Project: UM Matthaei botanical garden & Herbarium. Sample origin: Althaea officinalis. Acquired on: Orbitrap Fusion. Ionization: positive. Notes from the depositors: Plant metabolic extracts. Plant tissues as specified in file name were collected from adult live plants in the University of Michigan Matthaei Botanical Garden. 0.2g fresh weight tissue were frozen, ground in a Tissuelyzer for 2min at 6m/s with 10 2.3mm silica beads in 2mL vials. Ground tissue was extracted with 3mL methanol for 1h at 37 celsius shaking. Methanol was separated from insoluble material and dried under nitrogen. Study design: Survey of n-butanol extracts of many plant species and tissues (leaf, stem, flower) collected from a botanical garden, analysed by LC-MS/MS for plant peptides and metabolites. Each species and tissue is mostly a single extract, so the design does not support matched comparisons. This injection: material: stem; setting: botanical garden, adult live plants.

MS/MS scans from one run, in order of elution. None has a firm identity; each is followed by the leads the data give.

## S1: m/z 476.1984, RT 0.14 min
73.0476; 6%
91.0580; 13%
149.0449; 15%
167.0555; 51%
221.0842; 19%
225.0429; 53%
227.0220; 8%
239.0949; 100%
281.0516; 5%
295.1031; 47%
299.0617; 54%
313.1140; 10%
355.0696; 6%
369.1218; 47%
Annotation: Reads as siloxane background ion. Confidence 0.95.

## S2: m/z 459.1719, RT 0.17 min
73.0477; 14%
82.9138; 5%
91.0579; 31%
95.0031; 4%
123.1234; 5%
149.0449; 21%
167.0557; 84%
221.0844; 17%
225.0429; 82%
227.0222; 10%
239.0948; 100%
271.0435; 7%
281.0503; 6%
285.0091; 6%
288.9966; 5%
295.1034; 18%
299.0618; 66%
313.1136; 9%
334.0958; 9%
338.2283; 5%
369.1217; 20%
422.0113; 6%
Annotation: Reads as siloxane background ion. Confidence 0.95.

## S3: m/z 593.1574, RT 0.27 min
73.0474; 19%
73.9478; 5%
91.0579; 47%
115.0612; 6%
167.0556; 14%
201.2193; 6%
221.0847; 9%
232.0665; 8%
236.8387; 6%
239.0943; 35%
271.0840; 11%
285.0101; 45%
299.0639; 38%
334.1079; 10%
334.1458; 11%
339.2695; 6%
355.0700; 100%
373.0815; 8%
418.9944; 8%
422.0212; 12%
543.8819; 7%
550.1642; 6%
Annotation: Reads as siloxane background ion. Confidence 0.95.

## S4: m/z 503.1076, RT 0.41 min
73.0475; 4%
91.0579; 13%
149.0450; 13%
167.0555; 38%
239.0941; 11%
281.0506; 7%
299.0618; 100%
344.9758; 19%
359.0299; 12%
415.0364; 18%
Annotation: Reads as siloxane background ion. Confidence 0.95.

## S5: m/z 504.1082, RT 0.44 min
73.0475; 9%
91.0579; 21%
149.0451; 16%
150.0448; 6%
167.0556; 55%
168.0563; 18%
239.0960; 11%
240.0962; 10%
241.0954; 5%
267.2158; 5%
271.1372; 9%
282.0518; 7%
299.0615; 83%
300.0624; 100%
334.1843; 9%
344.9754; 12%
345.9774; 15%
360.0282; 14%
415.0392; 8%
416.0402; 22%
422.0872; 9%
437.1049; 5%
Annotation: Reads as siloxane background ion. Confidence 0.95.

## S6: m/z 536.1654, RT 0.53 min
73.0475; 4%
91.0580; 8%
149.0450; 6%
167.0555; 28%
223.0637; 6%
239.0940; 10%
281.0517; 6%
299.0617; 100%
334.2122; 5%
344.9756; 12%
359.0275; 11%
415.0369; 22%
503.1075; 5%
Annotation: Reads as siloxane background ion. Confidence 0.95.

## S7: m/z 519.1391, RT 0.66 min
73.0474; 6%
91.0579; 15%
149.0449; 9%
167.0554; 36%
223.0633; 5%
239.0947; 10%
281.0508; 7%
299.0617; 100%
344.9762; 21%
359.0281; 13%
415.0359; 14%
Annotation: Reads as siloxane background ion. Confidence 0.95.

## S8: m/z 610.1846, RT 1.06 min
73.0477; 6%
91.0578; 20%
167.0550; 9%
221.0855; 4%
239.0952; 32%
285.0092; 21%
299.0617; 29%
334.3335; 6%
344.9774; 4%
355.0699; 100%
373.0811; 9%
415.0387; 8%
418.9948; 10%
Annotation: Reads as siloxane background ion. Confidence 0.95.

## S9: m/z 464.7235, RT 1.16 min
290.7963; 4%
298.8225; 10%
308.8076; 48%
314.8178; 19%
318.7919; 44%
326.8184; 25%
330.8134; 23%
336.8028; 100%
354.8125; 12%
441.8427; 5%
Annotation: Reads as inorganic or metal-containing ion. Confidence 0.80.

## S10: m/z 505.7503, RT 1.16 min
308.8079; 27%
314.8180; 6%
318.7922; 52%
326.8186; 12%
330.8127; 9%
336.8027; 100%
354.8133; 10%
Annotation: Reads as inorganic or metal-containing ion. Confidence 0.80.

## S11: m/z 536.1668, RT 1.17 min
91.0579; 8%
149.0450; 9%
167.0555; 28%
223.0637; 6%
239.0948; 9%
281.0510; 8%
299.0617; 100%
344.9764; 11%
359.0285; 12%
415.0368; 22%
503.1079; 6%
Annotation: Reads as siloxane background ion. Confidence 0.95.

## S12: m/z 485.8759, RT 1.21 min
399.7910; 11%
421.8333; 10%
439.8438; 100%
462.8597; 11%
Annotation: Reads as inorganic or metal-containing ion. Confidence 0.80.

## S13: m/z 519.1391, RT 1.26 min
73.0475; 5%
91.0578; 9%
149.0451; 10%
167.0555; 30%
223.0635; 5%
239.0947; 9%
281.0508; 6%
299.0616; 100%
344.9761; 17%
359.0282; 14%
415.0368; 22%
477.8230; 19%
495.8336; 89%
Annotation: Reads as siloxane background ion. Confidence 0.95.

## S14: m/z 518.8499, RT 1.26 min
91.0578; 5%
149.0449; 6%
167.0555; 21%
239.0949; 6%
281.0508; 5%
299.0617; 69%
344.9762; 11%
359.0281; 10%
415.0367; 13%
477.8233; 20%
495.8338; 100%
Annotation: Reads as siloxane background ion. Confidence 0.95.

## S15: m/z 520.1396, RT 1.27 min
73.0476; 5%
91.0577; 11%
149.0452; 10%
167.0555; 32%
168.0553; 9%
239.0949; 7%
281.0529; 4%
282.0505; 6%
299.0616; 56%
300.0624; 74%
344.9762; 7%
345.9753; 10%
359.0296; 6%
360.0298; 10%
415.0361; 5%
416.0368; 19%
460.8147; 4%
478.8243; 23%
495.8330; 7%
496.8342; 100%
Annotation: Reads as siloxane background ion. Confidence 0.95.

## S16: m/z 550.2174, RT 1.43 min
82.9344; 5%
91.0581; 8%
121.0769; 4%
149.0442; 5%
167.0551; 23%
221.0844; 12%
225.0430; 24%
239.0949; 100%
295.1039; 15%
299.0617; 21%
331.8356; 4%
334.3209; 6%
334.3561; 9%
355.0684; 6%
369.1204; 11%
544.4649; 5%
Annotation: Reads as siloxane background ion. Confidence 0.95.

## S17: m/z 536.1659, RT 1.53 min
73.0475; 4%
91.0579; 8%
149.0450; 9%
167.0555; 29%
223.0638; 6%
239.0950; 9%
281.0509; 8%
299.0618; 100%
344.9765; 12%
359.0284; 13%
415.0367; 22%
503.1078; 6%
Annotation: Reads as siloxane background ion. Confidence 0.95.

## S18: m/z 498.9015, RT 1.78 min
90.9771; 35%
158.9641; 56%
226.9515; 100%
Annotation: Likely salt cluster ion: C7H3O10F6Na6+. Confidence 0.96.

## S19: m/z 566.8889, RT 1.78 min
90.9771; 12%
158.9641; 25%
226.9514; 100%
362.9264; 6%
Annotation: Reads as inorganic or metal-containing ion. Confidence 0.80.

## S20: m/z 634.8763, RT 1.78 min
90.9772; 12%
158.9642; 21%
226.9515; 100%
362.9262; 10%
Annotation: Reads as inorganic or metal-containing ion. Confidence 0.80.

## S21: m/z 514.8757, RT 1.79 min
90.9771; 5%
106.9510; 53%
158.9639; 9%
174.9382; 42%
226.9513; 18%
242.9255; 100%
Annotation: Reads as inorganic or metal-containing ion. Confidence 0.80.

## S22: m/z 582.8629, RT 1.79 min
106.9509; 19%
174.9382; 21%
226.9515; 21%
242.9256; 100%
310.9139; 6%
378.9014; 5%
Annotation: Reads as inorganic or metal-containing ion. Confidence 0.80.
